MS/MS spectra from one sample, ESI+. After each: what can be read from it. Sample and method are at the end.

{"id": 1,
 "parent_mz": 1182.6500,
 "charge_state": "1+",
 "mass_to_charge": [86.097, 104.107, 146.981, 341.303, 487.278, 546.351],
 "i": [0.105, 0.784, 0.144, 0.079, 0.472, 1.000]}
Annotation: Low-mass fragments fit 104.107 C5H14NO+, 86.097 C5H12N+. Commonly read as 104.107 (choline), though other structures fit. RT 2.5 min.

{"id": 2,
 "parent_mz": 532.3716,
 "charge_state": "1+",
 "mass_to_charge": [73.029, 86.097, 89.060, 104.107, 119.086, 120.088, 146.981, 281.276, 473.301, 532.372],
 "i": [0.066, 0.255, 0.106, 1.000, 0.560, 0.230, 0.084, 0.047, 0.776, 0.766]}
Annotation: Likely the lipid LPC O-18:0 (C26H56NO6P, [M+Na]+). Confidence 0.81. RT 2.9 min.
Peak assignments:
  m/z 73.029 C3H5O2+
  m/z 86.097 C5H12N+
  m/z 104.107 C5H14NO+
  m/z 119.086 C9H11+
  m/z 146.981 C2H5NaO4P+
  m/z 473.301 C23H47NaO6P+ (loss of C3H9N)
  m/z 532.372 precursor

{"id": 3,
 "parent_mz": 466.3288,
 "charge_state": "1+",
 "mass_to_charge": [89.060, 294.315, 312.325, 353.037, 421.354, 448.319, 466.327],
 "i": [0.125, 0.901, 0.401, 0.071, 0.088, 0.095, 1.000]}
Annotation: Likely formula C23H48NO6P ([M+H]+, ion C23H49NO6P+). Confidence 0.79. RT 3.0 min.
Peak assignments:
  m/z 294.315 C20H40N+
  m/z 312.325 C20H42NO+
  m/z 448.319 C23H47NO5P+ (loss of H2O)
  m/z 466.327 precursor
Ranked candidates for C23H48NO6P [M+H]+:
  CCCCCCCCC=CCCCCCCCCC(CN)OP(=O)(O)OCC(O)CO (0.04)
  CCCCCCCCC=CCCCCCCCCNCCOP(=O)(O)OCC(O)CO (in silico) (0.04)
  other (0.92)

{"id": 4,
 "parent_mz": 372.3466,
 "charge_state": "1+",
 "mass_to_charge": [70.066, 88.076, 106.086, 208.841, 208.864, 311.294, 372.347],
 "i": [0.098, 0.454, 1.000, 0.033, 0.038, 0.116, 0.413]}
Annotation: [M+H]+ of C22H45NO3; probably N,N-bis(2-hydroxyethyl)octadecanamide, CCCCCCCCCCCCCCCCCC(=O)N(CCO)CCO or a near isomer. Likely class: Fatty Acyls. Confidence 0.77. RT 3.0 min.
Peak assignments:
  m/z 70.066 C4H8N+
  m/z 88.076 C4H10NO+
  m/z 106.086 C4H12NO2+
  m/z 311.294 C20H39O2+ (loss of C2H7NO)
  m/z 372.347 precursor
Ranked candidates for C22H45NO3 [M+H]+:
  N,N-bis(2-hydroxyethyl)octadecanamide, CCCCCCCCCCCCCCCCCC(=O)N(CCO)CCO (0.77)
  other (0.23)

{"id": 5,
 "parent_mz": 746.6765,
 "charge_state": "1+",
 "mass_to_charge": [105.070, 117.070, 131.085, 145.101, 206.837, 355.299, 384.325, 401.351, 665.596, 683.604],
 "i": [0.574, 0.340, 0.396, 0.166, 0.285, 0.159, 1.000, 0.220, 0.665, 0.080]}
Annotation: Low-mass fragments fit 145.101 C11H13+, 131.085 C10H11+, 117.070 C9H9+, 105.070 C8H9+. RT 3.2 min.

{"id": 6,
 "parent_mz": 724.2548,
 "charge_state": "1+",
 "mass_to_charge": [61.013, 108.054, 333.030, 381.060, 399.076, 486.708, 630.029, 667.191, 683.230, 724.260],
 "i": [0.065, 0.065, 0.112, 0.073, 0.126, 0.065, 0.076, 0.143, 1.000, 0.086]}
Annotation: Tentative formulas, best first: C35H43NNaO14+ 0.39. RT 3.5 min.

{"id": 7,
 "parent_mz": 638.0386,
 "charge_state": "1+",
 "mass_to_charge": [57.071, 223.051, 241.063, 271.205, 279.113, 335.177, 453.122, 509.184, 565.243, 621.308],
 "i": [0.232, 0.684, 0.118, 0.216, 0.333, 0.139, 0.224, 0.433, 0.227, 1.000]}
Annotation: Low-mass fragments fit 57.071 C4H9+. RT 3.5 min.

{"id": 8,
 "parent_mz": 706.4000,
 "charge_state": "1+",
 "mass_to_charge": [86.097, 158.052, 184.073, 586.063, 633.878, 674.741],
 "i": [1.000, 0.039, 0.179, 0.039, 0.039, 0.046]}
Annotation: Tentative formulas, best first: C34H60NO14+ 0.18. Low-mass fragments fit 86.097 C5H12N+. RT 3.6 min.

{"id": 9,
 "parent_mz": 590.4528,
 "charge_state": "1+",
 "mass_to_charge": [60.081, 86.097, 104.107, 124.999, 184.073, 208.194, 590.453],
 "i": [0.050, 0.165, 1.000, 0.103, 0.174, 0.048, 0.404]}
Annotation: A weak lead: LPC O-24:2, C32H64NO6P, [M+H]+. Confidence 0.66. RT 4.5 min.
Peak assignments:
  m/z 60.081 C3H10N+
  m/z 86.097 C5H12N+
  m/z 104.107 C5H14NO+
  m/z 124.999 C2H6O4P+
  m/z 184.073 C5H15NO4P+
  m/z 590.453 precursor

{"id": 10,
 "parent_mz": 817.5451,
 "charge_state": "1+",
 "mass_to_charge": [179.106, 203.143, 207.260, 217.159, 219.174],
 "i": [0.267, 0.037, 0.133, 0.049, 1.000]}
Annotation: Likely formula C48H69N3O7 ([M+NH4]+, ion C48H73N4O7+). Confidence 0.73. RT 4.6 min.
Peak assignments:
  m/z 179.106 C9H13N3O+•
  m/z 217.159 C15H21O+
  m/z 219.174 C15H23O+
Ranked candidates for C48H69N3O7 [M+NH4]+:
  CC(C)(C)c1cc(Cn2c(=O)n(Cc3cc(C(C)(C)C)c(O)c(C(C)(C)C)c3)c(=O)n(Cc3cc(C(C)(C)C)c(O)c(C(C)(C)CO)c3)c2=O)cc(C(C)(C)C)c1O (in silico) (0.06)
  CC(C)(C)c1cc(Cn2c(=O)n(Cc3cc(C(C)(C)C)c(O)c(C(C)(C)C)c3)c(=O)n(C(O)c3cc(C(C)(C)C)c(O)c(C(C)(C)C)c3)c2=O)cc(C(C)(C)C)c1O (in silico) (0.06)
  other (0.88)

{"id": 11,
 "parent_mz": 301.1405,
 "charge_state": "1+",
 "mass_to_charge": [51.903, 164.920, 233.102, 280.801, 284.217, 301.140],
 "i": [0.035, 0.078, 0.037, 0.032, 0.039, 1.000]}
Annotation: Tentative composition C16H22NaO4+. RT 5.0 min.

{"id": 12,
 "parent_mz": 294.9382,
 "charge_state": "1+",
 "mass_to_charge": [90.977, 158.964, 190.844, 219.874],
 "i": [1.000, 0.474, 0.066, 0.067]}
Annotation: Likely inorganic or metal-containing ion. Confidence 0.65. RT 7.4 min.

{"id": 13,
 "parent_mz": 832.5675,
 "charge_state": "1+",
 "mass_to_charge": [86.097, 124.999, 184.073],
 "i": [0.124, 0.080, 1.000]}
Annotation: Tentative composition C44H83NO11P+. Confidence 0.72. RT 7.4 min.
Peak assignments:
  m/z 86.097 C5H12N+
  m/z 124.999 C2H6O4P+
  m/z 184.073 C5H15NO4P+

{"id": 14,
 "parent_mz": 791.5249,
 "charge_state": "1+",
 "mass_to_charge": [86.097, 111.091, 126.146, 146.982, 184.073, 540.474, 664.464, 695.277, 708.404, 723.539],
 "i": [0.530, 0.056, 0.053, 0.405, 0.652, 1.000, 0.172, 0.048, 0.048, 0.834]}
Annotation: Low-mass fragments fit 111.091 C6H11N2+, 86.097 C5H12N+. RT 8.2 min.

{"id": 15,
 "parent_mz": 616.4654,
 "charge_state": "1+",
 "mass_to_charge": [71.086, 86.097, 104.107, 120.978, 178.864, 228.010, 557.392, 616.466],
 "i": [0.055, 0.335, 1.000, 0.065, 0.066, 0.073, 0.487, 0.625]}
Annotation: A weak lead: LPC O-24:0, C32H68NO6P, [M+Na]+. Confidence 0.62. RT 8.4 min.
Peak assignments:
  m/z 71.086 C5H11+
  m/z 86.097 C5H12N+
  m/z 104.107 C5H14NO+
  m/z 616.466 precursor

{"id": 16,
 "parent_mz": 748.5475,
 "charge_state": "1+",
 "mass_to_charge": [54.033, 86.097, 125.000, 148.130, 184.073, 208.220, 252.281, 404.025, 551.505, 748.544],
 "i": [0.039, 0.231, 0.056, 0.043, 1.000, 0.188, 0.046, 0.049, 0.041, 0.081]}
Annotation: Likely the lipid PC 32:1;O (C40H78NO9P, [M+H]+). Confidence 0.79. RT 8.4 min.
Peak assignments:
  m/z 86.097 C5H12N+
  m/z 125.000 C2H6O4P+
  m/z 184.073 C5H15NO4P+
  m/z 551.505 C35H67O4+
  m/z 748.544 precursor

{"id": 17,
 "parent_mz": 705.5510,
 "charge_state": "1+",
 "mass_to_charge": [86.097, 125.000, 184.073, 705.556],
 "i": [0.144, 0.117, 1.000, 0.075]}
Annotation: Likely formula C38H77N2O7P ([M+H]+, ion C38H78N2O7P+). Confidence 0.74. RT 8.6 min.
Peak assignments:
  m/z 86.097 C5H12N+
  m/z 125.000 C2H6O4P+
  m/z 184.073 C5H15NO4P+
  m/z 705.556 precursor

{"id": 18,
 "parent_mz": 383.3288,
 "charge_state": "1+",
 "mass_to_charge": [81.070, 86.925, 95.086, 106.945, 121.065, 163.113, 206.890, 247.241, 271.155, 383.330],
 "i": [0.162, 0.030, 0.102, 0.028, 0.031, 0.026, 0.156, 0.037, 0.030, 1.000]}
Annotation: Tentative composition C27H43O+. This scan alone may not settle the call. Confidence 0.86. RT 9.0 min.
Peak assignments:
  m/z 81.070 C6H9+
  m/z 95.086 C7H11+
  m/z 121.065 C8H9O+
  m/z 163.113 C11H15O+
  m/z 383.330 precursor
Ranked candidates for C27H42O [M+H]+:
  3,5-cholestadien-7-one, CC(C)CCCC(C)C1CCC2C3C(=O)C=C4C=CCCC4(C)C3CCC12C (0.31)
  CC(C)CCCC(C)C1CCC2C3C(C=O)=C4C=CCCC4(C)C3CCC12C (0.07)
  CC(C)CCCC(C)C1CCC2C3C=CC4CC(=O)C=CC4(C)C3CCC12C (0.03)
  other (0.59)

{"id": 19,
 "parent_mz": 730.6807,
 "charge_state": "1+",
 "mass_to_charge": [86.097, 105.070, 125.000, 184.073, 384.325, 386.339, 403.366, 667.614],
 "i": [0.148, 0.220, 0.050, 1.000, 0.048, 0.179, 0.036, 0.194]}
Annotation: Tentative formulas, best first: C44H93NO4P+ 0.20. Low-mass fragments fit 105.070 C8H9+, 86.097 C5H12N+. RT 9.2 min.

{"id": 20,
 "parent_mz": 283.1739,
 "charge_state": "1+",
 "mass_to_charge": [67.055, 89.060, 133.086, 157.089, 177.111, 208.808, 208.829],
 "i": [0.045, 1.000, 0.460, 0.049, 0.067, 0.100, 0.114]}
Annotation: [M+H]+ of C12H26O7; probably Hexaethylene glycol, OCCOCCOCCOCCOCCOCCO or a near isomer. Confidence 0.79. RT 9.2 min.
Peak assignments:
  m/z 67.055 C5H7+
  m/z 89.060 C4H9O2+
  m/z 133.086 C6H13O3+
  m/z 177.111 C8H17O4+
Ranked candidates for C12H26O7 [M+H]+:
  Hexaethylene glycol, OCCOCCOCCOCCOCCOCCO (0.46)
  other (0.54)

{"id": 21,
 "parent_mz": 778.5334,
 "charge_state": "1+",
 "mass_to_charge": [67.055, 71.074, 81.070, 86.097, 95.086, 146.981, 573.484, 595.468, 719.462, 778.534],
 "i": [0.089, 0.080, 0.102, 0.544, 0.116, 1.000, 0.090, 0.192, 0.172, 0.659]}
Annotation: Ion formula C42H78NNaO8P+; adduct and structure open. Likely class: Glycerophospholipids. This scan alone may not settle the call. Confidence 0.91. RT 9.2 min.
Peak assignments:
  m/z 67.055 C5H7+
  m/z 81.070 C6H9+
  m/z 86.097 C5H12N+
  m/z 95.086 C7H11+
  m/z 146.981 C2H5NaO4P+
  m/z 573.484 C35H66NaO4+
  m/z 719.462 C39H69NaO8P+ (loss of C3H9N)
  m/z 778.534 precursor

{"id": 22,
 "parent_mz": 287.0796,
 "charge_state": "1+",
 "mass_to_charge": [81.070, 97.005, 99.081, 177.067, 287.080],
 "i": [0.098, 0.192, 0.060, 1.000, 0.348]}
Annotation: Tentatively CCC1(COP(C)(=O)OC)COP(C)(=O)OC1 or a related isomer (C9H20O6P2, [M+H]+). Likely class: Organooxygen compounds. Confidence 0.53. RT 9.4 min.
Peak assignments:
  m/z 81.070 C6H9+
  m/z 97.005 CH6O3P+
  m/z 99.081 C6H11O+
  m/z 177.067 C7H14O3P+
  m/z 287.080 precursor
Ranked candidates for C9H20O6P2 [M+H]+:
  CCC1(COP(C)(=O)OC)COP(C)(=O)OC1 (0.48)
  other (0.52)

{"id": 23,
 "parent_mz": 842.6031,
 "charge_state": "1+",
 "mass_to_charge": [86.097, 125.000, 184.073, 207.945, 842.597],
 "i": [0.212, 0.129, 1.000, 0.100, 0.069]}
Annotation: Tentative composition C48H86NNaO7P+. Confidence 0.51. RT 9.5 min.
Peak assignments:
  m/z 86.097 C5H12N+
  m/z 842.597 precursor

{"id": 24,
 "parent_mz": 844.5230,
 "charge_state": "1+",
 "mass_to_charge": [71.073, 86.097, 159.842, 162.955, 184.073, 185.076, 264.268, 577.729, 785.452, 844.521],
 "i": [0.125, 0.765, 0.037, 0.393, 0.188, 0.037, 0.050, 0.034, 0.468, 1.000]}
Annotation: Likely the lipid PC 38:6 (C46H80NO8P, [M+K]+). This ion alone may not settle the call. Confidence 0.85. RT 9.8 min.
Peak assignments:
  m/z 86.097 C5H12N+
  m/z 162.955 C2H5KO4P+
  m/z 264.268 C18H34N+
  m/z 785.452 C43H71KO8P+ (loss of C3H9N)
  m/z 844.521 precursor

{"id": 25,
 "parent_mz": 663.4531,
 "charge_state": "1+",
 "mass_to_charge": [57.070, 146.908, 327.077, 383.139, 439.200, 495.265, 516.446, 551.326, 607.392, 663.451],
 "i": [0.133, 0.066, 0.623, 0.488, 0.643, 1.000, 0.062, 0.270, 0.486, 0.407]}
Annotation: Losses from the precursor: C4H8 to 607.392. Low-mass fragments fit 57.070 C4H9+. RT 10.6 min.

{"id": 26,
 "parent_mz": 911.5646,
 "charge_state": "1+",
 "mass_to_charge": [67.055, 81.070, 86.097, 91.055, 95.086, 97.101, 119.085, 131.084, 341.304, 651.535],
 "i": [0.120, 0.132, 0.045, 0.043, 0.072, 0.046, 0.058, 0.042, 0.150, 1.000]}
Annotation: Likely the lipid PI 40:6 (C49H83O13P, [M+H]+). Confidence 0.84. RT 10.7 min.
Peak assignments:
  m/z 67.055 C5H7+
  m/z 81.070 C6H9+
  m/z 91.055 C7H7+
  m/z 95.086 C7H11+
  m/z 97.101 C7H13+
  m/z 119.085 C9H11+
  m/z 341.304 C21H41O3+

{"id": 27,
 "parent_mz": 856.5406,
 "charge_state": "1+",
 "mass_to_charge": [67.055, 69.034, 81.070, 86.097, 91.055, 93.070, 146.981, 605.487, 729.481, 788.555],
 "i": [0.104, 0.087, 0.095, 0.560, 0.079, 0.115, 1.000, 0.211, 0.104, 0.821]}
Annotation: Low-mass fragments fit 93.070 C7H9+, 91.055 C7H7+, 86.097 C5H12N+, 81.070 C6H9+, 69.034 C4H5O+, 67.055 C5H7+. Commonly read as 86.097 (leucine or isoleucine immonium), though other structures fit. RT 11.3 min.

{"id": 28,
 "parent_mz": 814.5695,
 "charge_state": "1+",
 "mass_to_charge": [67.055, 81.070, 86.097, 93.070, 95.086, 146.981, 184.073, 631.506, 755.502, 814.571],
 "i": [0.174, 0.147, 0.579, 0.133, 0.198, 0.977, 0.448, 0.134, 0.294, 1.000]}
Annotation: Likely the lipid PC O-38:6 (C46H82NO7P, [M+Na]+). This ion alone may not settle the call. Confidence 0.78. RT 11.4 min.
Peak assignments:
  m/z 67.055 C5H7+
  m/z 81.070 C6H9+
  m/z 86.097 C5H12N+
  m/z 93.070 C7H9+
  m/z 95.086 C7H11+
  m/z 146.981 C2H5NaO4P+
  m/z 755.502 C43H73NaO7P+ (loss of C3H9N)
  m/z 814.571 precursor

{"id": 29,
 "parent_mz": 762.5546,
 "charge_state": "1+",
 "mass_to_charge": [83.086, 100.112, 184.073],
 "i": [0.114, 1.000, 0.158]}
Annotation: Low-mass fragments fit 100.112 C6H14N+, 83.086 C6H11+. RT 11.4 min.

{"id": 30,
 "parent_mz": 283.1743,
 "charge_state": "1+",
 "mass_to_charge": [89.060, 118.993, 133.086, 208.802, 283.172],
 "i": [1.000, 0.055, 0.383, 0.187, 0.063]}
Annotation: Likely Hexaethylene glycol, OCCOCCOCCOCCOCCOCCO (C12H26O7, [M+H]+). Confidence 0.86. RT 11.6 min.
Peak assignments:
  m/z 89.060 C4H9O2+ from *CCOCCO
  m/z 133.086 C6H13O3+ from *CCOCCOCCO
Ranked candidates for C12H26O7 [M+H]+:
  Hexaethylene glycol, OCCOCCOCCOCCOCCOCCO (0.86)
  other (0.14)

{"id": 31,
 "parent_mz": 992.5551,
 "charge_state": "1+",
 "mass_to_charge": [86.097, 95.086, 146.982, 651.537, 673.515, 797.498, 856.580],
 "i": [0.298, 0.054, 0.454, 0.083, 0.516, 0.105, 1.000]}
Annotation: Low-mass fragments fit 95.086 C7H11+, 86.097 C5H12N+. Commonly read as 86.097 (leucine or isoleucine immonium), though other structures fit. RT 11.8 min.

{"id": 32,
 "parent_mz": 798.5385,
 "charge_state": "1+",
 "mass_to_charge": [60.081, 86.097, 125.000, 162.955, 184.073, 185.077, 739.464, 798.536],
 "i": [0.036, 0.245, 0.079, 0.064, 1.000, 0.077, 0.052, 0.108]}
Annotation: A weak lead: PC 34:1, C42H82NO8P, [M+K]+. This ion alone may not settle the call. Confidence 0.62. RT 12.6 min.
Peak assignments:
  m/z 86.097 C5H12N+
  m/z 162.955 C2H5KO4P+
  m/z 798.536 precursor

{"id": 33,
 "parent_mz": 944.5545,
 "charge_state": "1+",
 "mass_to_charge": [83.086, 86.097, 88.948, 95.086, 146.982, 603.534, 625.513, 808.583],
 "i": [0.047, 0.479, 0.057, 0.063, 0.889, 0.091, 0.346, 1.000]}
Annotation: Low-mass fragments fit 95.086 C7H11+, 86.097 C5H12N+. Commonly read as 86.097 (leucine or isoleucine immonium), though other structures fit. RT 12.7 min.

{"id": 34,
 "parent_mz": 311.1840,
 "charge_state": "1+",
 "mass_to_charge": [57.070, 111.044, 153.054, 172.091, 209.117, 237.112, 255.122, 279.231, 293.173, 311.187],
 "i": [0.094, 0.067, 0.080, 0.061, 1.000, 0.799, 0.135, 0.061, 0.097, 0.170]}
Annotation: Likely formula C17H26O5 ([M+H]+, ion C17H27O5+). Confidence 0.83. RT 12.8 min.
Peak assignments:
  m/z 57.070 C4H9+
  m/z 111.044 C6H7O2+
  m/z 153.054 C8H9O3+
  m/z 209.117 C12H17O3+
  m/z 237.112 C13H17O4+ (loss of C4H10O)
  m/z 255.122 C13H19O5+ (loss of C4H8)
  m/z 311.187 precursor

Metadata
Species: Homo sapiens
Instrument: Q-Exactive HF
Run details: time: after training; treatment: after mindfulness training
Study: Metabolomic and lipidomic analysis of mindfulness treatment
